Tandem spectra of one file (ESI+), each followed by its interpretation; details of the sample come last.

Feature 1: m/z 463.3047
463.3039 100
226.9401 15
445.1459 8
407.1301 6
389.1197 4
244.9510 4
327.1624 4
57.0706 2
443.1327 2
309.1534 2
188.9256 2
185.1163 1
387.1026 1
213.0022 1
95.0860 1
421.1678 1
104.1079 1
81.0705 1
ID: Fragments with one fitting formula: 104.1079 C5H14NO+, 95.0860 C7H11+, 81.0705 C6H9+, 57.0706 C4H9+. No formula scored well. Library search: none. It comes off at 17.7 min.

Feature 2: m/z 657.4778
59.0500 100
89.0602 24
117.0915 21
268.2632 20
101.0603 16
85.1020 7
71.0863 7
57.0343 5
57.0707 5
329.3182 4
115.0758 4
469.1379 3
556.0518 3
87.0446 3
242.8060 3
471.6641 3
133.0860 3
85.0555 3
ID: Tentatively PPG (11), CC(O)COC(C)COC(C)COC(C)COC(C)COC(C)COC(C)COC(C)COC(C)COC(C)COC(C)CO (C33H68O12, [M+H]+). Likely class: Organooxygen compounds. (p = 0.68). It comes off at 17.7 min.
Possible structures for C33H68O12 [M+H]+ (probability): PPG (11), CC(O)COC(C)COC(C)COC(C)COC(C)COC(C)COC(C)COC(C)COC(C)COC(C)COC(C)CO (68%) | not listed (32%)
Peak formulas, by exact mass: 117.0915 C6H13O2+ | 101.0603 C5H9O2+ | 89.0602 C4H9O2+ | 85.1020 C6H13+ | 71.0863 C5H11+ | 59.0500 C3H7O+ | 57.0707 C4H9+ | 57.0343 C3H5O+

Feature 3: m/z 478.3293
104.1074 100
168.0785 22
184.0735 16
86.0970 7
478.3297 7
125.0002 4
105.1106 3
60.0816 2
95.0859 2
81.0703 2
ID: Probably LPC O-16:2, C24H48NO6P, as [M+H]+. (p = 0.78). It comes off at 17.7 min.
Peak formulas, by exact mass: 478.3297 C24H49NO6P+ (precursor) | 184.0735 C5H15NO4P+ | 168.0785 C5H15NO3P+ | 104.1074 C5H14NO+ | 86.0970 C5H12N+

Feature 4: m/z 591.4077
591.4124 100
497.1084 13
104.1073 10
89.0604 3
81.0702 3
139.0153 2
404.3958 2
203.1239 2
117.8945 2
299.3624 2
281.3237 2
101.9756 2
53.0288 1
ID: Fragments with one fitting formula: 104.1073 C5H14NO+, 89.0604 C4H9O2+, 81.0702 C6H9+. Possible markers: 104.1073 (choline), 89.0604 (polyethylene glycol unit). No formula scored well. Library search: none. It comes off at 17.7 min.

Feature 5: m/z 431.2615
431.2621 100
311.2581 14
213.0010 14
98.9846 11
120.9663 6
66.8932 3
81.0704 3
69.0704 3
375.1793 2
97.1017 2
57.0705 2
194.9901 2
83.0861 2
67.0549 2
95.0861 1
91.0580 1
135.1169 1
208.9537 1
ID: Tentative composition C20H40NaO8+. Another ion of the same compound would help confirm this. (p = 0.76). It comes off at 17.7 min.
Peak formulas, by exact mass: 431.2621 C20H40NaO8+ (precursor) | 311.2581 C19H35O3+ | 135.1169 C10H15+ | 97.1017 C7H13+ | 95.0861 C7H11+ | 83.0861 C6H11+ | 81.0704 C6H9+ | 69.0704 C5H9+ | 67.0549 C5H7+ | 57.0705 C4H9+

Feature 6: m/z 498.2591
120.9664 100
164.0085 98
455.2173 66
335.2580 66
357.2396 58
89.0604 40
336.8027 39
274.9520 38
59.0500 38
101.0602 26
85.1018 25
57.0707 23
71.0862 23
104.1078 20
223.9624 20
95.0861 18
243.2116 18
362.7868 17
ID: Ion formula C23H42NNaO7P+; adduct and structure open. Likely class: Glycerophospholipids. (p = 0.97). It comes off at 17.8 min.
Peak formulas, by exact mass: 455.2173 C21H37NaO7P+ | 243.2116 C18H27+ | 164.0085 C2H8NNaO4P+ | 104.1078 C5H14NO+ | 101.0602 C5H9O2+ | 95.0861 C7H11+ | 89.0604 C4H9O2+ | 85.1018 C6H13+ | 71.0862 C5H11+ | 59.0500 C3H7O+ | 57.0707 C4H9+

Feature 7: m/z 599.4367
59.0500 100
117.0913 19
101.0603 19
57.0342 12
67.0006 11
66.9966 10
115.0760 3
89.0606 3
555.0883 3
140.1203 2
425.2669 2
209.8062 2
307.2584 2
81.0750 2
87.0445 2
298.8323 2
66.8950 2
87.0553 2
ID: [M+H]+ of C30H62O11; a weak lead is CC(O)COC(C)COC(C)COC(C)COC(C)COCC(C)OCC(C)OCC(C)OCC(C)OCC(C)O or something close to it. Likely class: Organooxygen compounds. (p = 0.52). It comes off at 17.8 min.
Possible structures for C30H62O11 [M+H]+ (probability): PPG (10), CC(O)COC(C)COC(C)COC(C)COC(C)COC(C)COC(C)COC(C)COC(C)COC(C)CO (30%) | CC(O)COC(C)COC(C)COC(C)COC(C)COCC(C)OCC(C)OCC(C)OCC(C)OCC(C)O (13%) | not listed (57%)
Peak formulas, by exact mass: 117.0913 C6H13O2+ | 101.0603 C5H9O2+ | 59.0500 C3H7O+ | 57.0342 C3H5O+

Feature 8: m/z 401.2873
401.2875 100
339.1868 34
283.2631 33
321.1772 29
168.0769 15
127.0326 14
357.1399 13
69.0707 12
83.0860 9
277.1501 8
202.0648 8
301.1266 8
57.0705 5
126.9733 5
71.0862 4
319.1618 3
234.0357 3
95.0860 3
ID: Tentative composition C18H37N6O4+. The call may need more than this one scan. It comes off at 17.8 min.

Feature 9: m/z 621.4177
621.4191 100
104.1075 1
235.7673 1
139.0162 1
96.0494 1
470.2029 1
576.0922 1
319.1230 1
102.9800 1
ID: Ion formula C30H62NaO11+; adduct and structure open. Another ion of the same compound would help confirm this. It comes off at 17.8 min.

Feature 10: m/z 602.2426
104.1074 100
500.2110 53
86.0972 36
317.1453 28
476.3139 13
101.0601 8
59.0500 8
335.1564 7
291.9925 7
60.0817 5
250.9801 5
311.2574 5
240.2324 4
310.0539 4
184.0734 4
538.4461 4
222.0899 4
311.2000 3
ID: Fragments with one fitting formula: 104.1074 C5H14NO+, 101.0601 C5H9O2+, 86.0972 C5H12N+. Possible markers: 104.1074 (choline). Tentative formulas, best first: C25H41NNaO14+ (score 0.34, explains 83%). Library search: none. It comes off at 17.8 min.

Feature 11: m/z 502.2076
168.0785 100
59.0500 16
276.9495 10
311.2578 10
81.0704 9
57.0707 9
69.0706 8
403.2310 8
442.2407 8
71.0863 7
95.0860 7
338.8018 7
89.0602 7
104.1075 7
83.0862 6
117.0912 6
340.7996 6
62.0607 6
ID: Fragments with one fitting formula: 117.0912 C6H13O2+, 104.1075 C5H14NO+, 95.0860 C7H11+, 89.0602 C4H9O2+, 83.0862 C6H11+, 81.0704 C6H9+, 71.0863 C5H11+, 69.0706 C5H9+, 62.0607 C2H8NO+, 57.0707 C4H9+. No formula scored well. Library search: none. It comes off at 17.9 min.

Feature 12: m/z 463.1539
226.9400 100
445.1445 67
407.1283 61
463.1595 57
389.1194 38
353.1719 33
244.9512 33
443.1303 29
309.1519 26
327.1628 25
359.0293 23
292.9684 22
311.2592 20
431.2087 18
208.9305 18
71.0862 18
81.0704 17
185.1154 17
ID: Neutral losses: H2O to 445.1445. Fragments with one fitting formula: 81.0704 C6H9+, 71.0862 C5H11+. No formula scored well. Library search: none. It comes off at 17.9 min.

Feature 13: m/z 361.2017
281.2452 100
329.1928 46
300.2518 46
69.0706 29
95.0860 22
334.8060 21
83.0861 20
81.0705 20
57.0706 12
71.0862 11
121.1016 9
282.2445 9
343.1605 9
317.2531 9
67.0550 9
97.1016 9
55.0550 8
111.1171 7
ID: Tentative composition C16H34NaO5S+. (p = 0.71). It comes off at 17.9 min.
Possible structures for C16H34O5S [M+Na]+ (probability): hexadecoxy hydrogen sulfate, CCCCCCCCCCCCCCCCOOS(=O)(=O)O (11%) | not listed (89%)
Peak formulas, by exact mass: 281.2452 C16H34NaO2+ | 121.1016 C9H13+ | 111.1171 C8H15+ | 97.1016 C7H13+ | 95.0860 C7H11+ | 83.0861 C6H11+ | 81.0705 C6H9+ | 71.0862 C5H11+ | 69.0706 C5H9+ | 67.0550 C5H7+ | 57.0706 C4H9+ | 55.0550 C4H7+

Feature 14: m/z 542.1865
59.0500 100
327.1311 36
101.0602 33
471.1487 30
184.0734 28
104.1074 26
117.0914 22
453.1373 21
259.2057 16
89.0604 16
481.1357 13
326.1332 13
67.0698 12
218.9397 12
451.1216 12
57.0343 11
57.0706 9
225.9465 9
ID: Fragments with one fitting formula: 117.0914 C6H13O2+, 104.1074 C5H14NO+, 101.0602 C5H9O2+, 89.0604 C4H9O2+, 57.0706 C4H9+, 57.0343 C3H5O+. Possible markers: 104.1074 (choline), 89.0604 (polyethylene glycol unit). No formula scored well. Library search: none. It comes off at 17.9 min.

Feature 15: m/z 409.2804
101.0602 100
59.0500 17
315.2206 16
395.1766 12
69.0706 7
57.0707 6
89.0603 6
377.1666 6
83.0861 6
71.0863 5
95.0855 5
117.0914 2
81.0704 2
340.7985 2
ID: Likely formula C20H40O8 ([M+H]+, ion C20H41O8+). (p = 0.72). It comes off at 17.9 min.
Possible structures for C20H40O8 [M+H]+ (probability): CC(=O)OCC(C)OCC(C)OCC(C)OCC(C)OCC(C)OCC(C)O (in silico) (5%) | CC(=O)OC(C)COC(C)COC(C)COC(C)COC(C)COC(C)CO (in silico) (5%) | not listed (90%)
Peak formulas, by exact mass: 101.0602 C5H9O2+ | 95.0855 C7H11+ | 89.0603 C4H9O2+ | 83.0861 C6H11+ | 71.0863 C5H11+ | 69.0706 C5H9+ | 59.0500 C3H7O+ | 57.0707 C4H9+

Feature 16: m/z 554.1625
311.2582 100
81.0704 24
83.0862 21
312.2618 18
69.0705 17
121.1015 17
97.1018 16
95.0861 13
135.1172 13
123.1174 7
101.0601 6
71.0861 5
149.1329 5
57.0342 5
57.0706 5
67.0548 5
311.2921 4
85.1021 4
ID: Fragments with one fitting formula: 149.1329 C11H17+, 135.1172 C10H15+, 123.1174 C9H15+, 121.1015 C9H13+, 101.0601 C5H9O2+, 97.1018 C7H13+, 95.0861 C7H11+, 83.0862 C6H11+, 81.0704 C6H9+, 71.0861 C5H11+, 69.0705 C5H9+, 57.0342 C3H5O+. No formula scored well. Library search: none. It comes off at 17.9 min.

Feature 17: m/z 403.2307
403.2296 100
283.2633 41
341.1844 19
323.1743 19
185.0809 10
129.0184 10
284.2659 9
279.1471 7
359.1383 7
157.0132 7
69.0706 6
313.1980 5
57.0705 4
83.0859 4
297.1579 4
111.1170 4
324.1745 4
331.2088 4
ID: Fragments with one fitting formula: 111.1170 C8H15+, 83.0859 C6H11+, 69.0706 C5H9+, 57.0705 C4H9+. No formula scored well. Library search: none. It comes off at 17.9 min.

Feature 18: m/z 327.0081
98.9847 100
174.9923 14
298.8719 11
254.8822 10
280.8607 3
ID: Tentative composition C9H19Cl3O4P+. It comes off at 18.0 min.

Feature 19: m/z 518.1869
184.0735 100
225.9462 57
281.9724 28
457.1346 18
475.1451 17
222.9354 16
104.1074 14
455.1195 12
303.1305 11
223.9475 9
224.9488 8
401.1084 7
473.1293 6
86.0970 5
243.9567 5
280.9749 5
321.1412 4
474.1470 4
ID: Fragments with one fitting formula: 104.1074 C5H14NO+, 86.0970 C5H12N+. No formula scored well. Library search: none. It comes off at 18.0 min.

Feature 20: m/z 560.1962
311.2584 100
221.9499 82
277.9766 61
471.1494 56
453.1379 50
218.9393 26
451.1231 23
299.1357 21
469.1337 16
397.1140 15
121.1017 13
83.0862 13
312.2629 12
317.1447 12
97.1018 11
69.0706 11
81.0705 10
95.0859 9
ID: Neutral losses: C3H9NO2 to 469.1337. Fragments with one fitting formula: 121.1017 C9H13+, 97.1018 C7H13+, 95.0859 C7H11+, 83.0862 C6H11+, 81.0705 C6H9+, 69.0706 C5H9+. No formula scored well. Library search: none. It comes off at 18.0 min.

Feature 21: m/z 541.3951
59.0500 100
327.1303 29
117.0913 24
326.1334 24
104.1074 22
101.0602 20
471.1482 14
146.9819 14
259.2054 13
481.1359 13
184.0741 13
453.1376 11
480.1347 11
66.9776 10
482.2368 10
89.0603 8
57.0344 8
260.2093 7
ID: Tentatively PPG (9), CC(O)COC(C)COC(C)COC(C)COC(C)COC(C)COC(C)COC(C)COC(C)CO (C27H56O10, [M+H]+). It comes off at 18.0 min.

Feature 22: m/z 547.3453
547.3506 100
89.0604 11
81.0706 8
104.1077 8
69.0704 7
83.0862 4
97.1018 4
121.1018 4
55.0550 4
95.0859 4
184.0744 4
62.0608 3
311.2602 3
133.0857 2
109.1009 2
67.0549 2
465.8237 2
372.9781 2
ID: Fragments with one fitting formula: 121.1018 C9H13+, 104.1077 C5H14NO+, 97.1018 C7H13+, 95.0859 C7H11+, 89.0604 C4H9O2+, 83.0862 C6H11+, 81.0706 C6H9+, 69.0704 C5H9+, 67.0549 C5H7+, 62.0608 C2H8NO+, 55.0550 C4H7+. Possible markers: 104.1077 (choline), 89.0604 (polyethylene glycol unit). No formula scored well. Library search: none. It comes off at 18.1 min.

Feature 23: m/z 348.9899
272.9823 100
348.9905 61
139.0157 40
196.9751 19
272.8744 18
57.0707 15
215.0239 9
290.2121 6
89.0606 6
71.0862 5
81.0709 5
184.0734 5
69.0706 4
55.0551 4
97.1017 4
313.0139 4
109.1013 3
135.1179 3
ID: [M+Na]+ of C9H18Cl3O4P; probably Tris(1-chloro-2-propyl)phosphate, CC(CCl)OP(=O)(OC(C)CCl)OC(C)CCl or a near isomer. Likely class: Organic phosphoric acids and derivatives. (p = 0.80). It comes off at 18.1 min.
Possible structures for C9H18Cl3O4P [M+Na]+ (probability): Tris(1-chloro-2-propyl)phosphate, CC(CCl)OP(=O)(OC(C)CCl)OC(C)CCl (47%) | Tris(3-chloropropyl) phosphate, O=P(OCCCCl)(OCCCCl)OCCCCl (9%) | Tris(2-chloropropyl) phosphate, CC(Cl)COP(=O)(OCC(C)Cl)OCC(C)Cl (6%) | bis(1-chloropropan-2-yl) 2-chloropropyl phosphate, CC(Cl)COP(=O)(OC(C)CCl)OC(C)CCl (5%) | not listed (33%)
Peak formulas, by exact mass: 348.9905 C9H18Cl3NaO4P+ (precursor) | 81.0709 C6H9+ | 71.0862 C5H11+ | 69.0706 C5H9+ | 57.0707 C4H9+

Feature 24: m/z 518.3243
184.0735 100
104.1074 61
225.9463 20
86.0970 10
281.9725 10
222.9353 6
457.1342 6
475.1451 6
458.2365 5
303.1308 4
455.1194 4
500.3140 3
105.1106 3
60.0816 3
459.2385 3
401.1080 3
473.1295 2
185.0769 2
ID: Likely formula C26H48NO7P ([M+H]+, ion C26H49NO7P+). Likely class: Glycerophospholipids. (p = 0.86). It comes off at 18.1 min.
Peak formulas, by exact mass: 184.0735 C5H15NO4P+ | 104.1074 C5H14NO+ | 86.0970 C5H12N+

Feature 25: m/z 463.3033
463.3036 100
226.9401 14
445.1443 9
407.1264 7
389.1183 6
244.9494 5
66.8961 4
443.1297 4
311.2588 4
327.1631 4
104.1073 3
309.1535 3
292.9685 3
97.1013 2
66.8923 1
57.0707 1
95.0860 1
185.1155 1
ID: Fragments with one fitting formula: 104.1073 C5H14NO+, 97.1013 C7H13+, 95.0860 C7H11+, 57.0707 C4H9+. Possible markers: 104.1073 (choline). No formula scored well. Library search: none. It comes off at 18.1 min.

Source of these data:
Source: Bathymodiolus puteoserpentis
Instrument: Q Exactive
Preparation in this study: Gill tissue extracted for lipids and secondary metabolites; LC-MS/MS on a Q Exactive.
Sample metadata: material: gill tissue
Title: Bathymodiolus comp
